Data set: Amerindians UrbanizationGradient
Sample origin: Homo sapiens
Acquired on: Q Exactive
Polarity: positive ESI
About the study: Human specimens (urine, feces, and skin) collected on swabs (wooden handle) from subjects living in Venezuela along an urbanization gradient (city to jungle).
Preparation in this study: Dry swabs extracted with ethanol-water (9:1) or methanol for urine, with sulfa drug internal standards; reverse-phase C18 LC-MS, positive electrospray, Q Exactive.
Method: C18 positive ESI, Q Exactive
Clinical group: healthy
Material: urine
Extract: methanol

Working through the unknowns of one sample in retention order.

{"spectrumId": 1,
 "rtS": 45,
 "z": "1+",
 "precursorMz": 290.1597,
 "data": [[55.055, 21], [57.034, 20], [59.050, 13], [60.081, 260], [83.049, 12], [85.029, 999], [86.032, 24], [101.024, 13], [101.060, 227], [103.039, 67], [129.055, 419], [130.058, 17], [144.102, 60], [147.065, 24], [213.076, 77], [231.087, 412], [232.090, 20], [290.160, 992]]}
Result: A weak lead: CAR 6:1;O2, C13H23NO6, [M+H]+. Estimated probability 0.76.
Annotated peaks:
60.081: C3H10N+
85.029: C4H5O2+
101.060: C5H9O2+
103.039: C4H7O3+
129.055: C6H9O3+
144.102: C7H14NO2+
213.076: C10H13O5+ (loss of C3H11NO)
231.087: C10H15O6+ (loss of C3H9N)
290.160: C13H24NO6+ precursor

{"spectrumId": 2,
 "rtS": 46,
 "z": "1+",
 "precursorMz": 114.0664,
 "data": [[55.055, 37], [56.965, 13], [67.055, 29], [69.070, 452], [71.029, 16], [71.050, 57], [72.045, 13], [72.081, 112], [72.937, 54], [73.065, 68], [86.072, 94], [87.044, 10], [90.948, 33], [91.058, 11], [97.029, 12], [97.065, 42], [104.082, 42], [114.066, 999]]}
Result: Best ion formula, uncertain: C4H8N3O+. A better scan would help confirm this.

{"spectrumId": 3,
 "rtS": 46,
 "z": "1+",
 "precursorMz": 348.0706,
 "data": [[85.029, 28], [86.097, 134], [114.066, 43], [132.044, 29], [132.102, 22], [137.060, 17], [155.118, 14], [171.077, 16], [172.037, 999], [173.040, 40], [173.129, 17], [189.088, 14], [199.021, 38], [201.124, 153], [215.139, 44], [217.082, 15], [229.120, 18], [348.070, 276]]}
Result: C14H15NNaO8+; most likely C14H15NO8 as [M+Na]+. No structure assigned. Likely class: Organooxygen compounds. Estimated probability 0.86.
Annotated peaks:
172.037: C8H7NNaO2+
348.070: C14H15NNaO8+ precursor
Ranked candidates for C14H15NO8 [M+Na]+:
Dihyroxy-1H-indole glucuronide I, O=C(O)C1OC(Oc2cc3[nH]ccc3cc2O)C(O)C(O)C1O, p=8%
O=C1Nc2ccccc2C1OC1OC(C(=O)O)C(O)C(O)C1O (in silico), p=5%
none of these, p=87%

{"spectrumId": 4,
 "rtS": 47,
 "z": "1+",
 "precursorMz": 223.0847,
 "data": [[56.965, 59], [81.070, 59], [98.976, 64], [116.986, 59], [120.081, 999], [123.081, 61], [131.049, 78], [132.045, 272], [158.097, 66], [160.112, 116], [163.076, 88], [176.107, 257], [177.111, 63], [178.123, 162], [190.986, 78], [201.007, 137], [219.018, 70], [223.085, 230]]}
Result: Low-mass fragments fit 158.097 C11H12N+, 120.081 C8H10N+, 81.070 C6H9+. Commonly read as 120.081 (phenylalanine immonium), though other structures fit.

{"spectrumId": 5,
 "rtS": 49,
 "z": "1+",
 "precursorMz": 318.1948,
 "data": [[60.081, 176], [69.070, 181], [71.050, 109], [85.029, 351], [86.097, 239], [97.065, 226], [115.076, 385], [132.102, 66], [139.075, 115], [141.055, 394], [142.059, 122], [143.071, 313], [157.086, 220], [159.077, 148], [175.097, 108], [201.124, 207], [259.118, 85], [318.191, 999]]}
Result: Low-mass fragments fit 132.102 C6H14NO2+, 115.076 C6H11O2+, 97.065 C6H9O+, 86.097 C5H12N+, 85.029 C4H5O2+, 71.050 C4H7O+, 69.070 C5H9+, 60.081 C3H10N+. Commonly read as 86.097 (leucine or isoleucine immonium), 85.029 (the acylcarnitine marker), though other structures fit.

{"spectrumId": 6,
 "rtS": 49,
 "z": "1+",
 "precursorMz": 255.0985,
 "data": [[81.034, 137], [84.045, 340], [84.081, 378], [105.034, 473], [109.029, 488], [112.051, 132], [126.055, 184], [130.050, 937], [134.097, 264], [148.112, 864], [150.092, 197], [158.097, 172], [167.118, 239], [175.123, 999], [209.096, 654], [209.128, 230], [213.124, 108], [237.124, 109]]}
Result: Best ion formula, uncertain: C11H15N2O5+. A better scan would help confirm this. Estimated probability 0.71.
Annotated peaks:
81.034: C5H5O+
84.045: C4H6NO+
84.081: C5H10N+
105.034: C7H5O+
109.029: C6H5O2+
126.055: C6H8NO2+
130.050: C5H8NO3+
134.097: C9H12N+
148.112: C10H14N+
150.092: C9H12NO+
167.118: C9H15N2O+ (loss of C2O4)

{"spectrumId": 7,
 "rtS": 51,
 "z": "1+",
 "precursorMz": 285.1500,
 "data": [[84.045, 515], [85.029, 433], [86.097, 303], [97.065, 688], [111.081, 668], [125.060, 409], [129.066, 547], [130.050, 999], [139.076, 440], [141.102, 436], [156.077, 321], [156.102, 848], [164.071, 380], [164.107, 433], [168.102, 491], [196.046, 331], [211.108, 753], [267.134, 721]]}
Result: Low-mass fragments fit 125.060 C7H9O2+, 111.081 C7H11O+, 97.065 C6H9O+, 86.097 C5H12N+, 85.029 C4H5O2+, 84.045 C4H6NO+. Commonly read as 86.097 (leucine or isoleucine immonium), 84.045 (glutamate or glutamine fragment), though other structures fit.

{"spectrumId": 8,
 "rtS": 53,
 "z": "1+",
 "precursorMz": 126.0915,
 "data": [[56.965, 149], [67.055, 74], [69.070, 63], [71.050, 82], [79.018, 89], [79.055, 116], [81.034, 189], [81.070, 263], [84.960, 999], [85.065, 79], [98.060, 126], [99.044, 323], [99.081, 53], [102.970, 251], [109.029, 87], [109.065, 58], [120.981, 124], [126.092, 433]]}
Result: The ion is C7H12NO+. Much of the strong signal is not assigned to this ion.

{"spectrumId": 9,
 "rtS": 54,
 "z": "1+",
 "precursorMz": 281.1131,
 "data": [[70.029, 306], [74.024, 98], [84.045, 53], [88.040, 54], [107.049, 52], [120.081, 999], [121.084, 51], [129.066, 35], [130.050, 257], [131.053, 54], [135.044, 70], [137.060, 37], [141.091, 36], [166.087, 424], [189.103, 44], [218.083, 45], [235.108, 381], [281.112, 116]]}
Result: [M+H]+ of C13H16N2O5; best candidate, uncertain: beta-aspartyl-phenylalanine, NC(CC(=O)NC(Cc1ccccc1)C(=O)O)C(=O)O. Estimated probability 0.59.
Annotated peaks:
70.029: C3H4NO+
74.024: C2H4NO2+
84.045: C4H6NO+
88.040: C3H6NO2+
107.049: C7H7O+
120.081: C8H10N+
130.050: C5H8NO3+
135.044: C8H7O2+
166.087: C9H12NO2+
189.103: C11H13N2O+ (loss of C2H4O4)
218.083: C12H12NO3+ (loss of CH5NO2)
235.108: C12H15N2O3+ (loss of CH2O2)
281.112: C13H17N2O5+ precursor
Ranked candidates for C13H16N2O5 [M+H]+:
beta-aspartyl-phenylalanine, NC(CC(=O)NC(Cc1ccccc1)C(=O)O)C(=O)O, p=59%
Asp-Phe, NC(CC(=O)O)C(=O)NC(Cc1ccccc1)C(=O)O, p=5%
none of these, p=36%

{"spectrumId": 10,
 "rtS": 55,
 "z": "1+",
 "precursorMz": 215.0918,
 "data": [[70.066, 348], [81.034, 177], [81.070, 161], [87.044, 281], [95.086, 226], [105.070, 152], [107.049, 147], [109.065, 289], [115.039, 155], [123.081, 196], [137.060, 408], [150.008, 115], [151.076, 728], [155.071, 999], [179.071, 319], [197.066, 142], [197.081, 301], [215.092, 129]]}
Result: Losses from the precursor: H2O to 197.081, 2 H2O to 179.071, C2H4O2 to 155.071, CH2O2 + H2O to 151.076. Low-mass fragments fit 155.071 C8H11O3+, 115.039 C5H7O3+, 109.065 C7H9O+, 107.049 C7H7O+, 105.070 C8H9+, 95.086 C7H11+, 87.044 C4H7O2+, 81.070 C6H9+, 81.034 C5H5O+, 70.066 C4H8N+. Commonly read as 70.066 (proline immonium), though other structures fit.

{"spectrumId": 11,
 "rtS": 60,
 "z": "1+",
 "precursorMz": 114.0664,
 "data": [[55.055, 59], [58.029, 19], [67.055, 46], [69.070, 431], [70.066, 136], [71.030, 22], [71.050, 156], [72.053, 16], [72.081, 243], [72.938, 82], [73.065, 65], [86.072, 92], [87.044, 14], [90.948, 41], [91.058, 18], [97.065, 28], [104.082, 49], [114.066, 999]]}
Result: Best ion formula, uncertain: C4H8N3O+. A better scan would help confirm this.

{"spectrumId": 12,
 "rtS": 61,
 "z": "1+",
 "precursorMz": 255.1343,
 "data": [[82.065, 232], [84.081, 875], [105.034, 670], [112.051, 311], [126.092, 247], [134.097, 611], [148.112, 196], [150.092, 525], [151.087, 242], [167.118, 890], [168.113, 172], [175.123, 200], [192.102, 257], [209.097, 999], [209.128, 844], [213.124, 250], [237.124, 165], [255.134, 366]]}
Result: The ion is C12H19N2O4+. Likely class: Carboxylic acids and derivatives. Estimated probability 0.97.
Annotated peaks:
82.065: C5H8N+
84.081: C5H10N+
105.034: C7H5O+
126.092: C7H12NO+
134.097: C9H12N+
148.112: C10H14N+
150.092: C9H12NO+
151.087: C8H11N2O+
167.118: C9H15N2O+ (loss of C3H4O3)
175.123: C11H15N2+ (loss of CH4O4)
192.102: C11H14NO2+ (loss of CH5NO2)
209.128: C11H17N2O2+ (loss of CH2O2)
213.124: C10H17N2O3+ (loss of C2H2O)
237.124: C12H17N2O3+ (loss of H2O)
255.134: C12H19N2O4+ precursor
Ranked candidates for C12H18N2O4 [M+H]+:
Pyridosine, Cc1cc(=O)c(O)cn1CCCCC(N)C(=O)O, p=6%
pyrraline, NC(CCCCn1c(C=O)ccc1CO)C(=O)O, p=4%
2-acetamido-6-(5-oxo-2H-pyrrol-1-yl)hexanoic acid, CC(=O)NC(CCCCN1CC=CC1=O)C(=O)O, p=4%
none of these, p=86%

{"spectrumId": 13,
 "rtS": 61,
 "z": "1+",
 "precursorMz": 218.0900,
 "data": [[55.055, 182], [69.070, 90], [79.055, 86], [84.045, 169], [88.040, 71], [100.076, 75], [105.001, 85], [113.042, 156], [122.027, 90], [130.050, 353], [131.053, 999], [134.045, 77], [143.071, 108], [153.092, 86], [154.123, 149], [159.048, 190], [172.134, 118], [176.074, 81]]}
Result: Low-mass fragments fit 143.071 C7H11O3+, 100.076 C5H10NO+, 88.040 C3H6NO2+, 84.045 C4H6NO+, 79.055 C6H7+, 69.070 C5H9+, 55.055 C4H7+. Commonly read as 84.045 (glutamate or glutamine fragment), though other structures fit.

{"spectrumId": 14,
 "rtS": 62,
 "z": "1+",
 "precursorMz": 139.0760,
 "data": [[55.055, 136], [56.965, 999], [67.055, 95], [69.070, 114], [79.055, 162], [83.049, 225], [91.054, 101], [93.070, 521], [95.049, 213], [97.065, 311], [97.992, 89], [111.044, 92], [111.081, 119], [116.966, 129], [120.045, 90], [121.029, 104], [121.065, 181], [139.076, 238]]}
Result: The ion is C8H11O2+. Estimated probability 0.93.
Annotated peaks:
55.055: C4H7+ (loss of C4H4O2)
67.055: C5H7+ (loss of C3H4O2)
69.070: C5H9+ (loss of C3H2O2)
79.055: C6H7+ (loss of C2H4O2)
83.049: C5H7O+ (loss of C3H4O)
91.054: C7H7+ (loss of CH4O2)
93.070: C7H9+ (loss of CH2O2)
95.049: C6H7O+ (loss of C2H4O)
97.065: C6H9O+ (loss of C2H2O)
111.044: C6H7O2+ (loss of C2H4)
111.081: C7H11O+ (loss of CO)
121.065: C8H9O+ (loss of H2O)
139.076: C8H11O2+ precursor

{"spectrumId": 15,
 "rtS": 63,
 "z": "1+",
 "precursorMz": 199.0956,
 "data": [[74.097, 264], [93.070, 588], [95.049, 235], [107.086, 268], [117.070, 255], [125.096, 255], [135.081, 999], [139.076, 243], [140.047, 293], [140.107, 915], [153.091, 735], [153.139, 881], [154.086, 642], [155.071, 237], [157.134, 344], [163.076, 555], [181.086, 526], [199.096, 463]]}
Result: Best ion formula, uncertain: C10H15O4+. Estimated probability 0.73.
Annotated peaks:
93.070: C7H9+
95.049: C6H7O+
107.086: C8H11+ (loss of C2H4O4)
117.070: C9H9+ (loss of CH6O4)
125.096: C8H13O+ (loss of C2H2O3)
135.081: C9H11O+ (loss of CH2O2 + H2O)
139.076: C8H11O2+ (loss of C2H4O2)
140.047: C7H8O3+•
153.091: C9H13O2+ (loss of CH2O2)
155.071: C8H11O3+ (loss of C2H4O)
163.076: C10H11O2+ (loss of 2 H2O)
181.086: C10H13O3+ (loss of H2O)
199.096: C10H15O4+ precursor
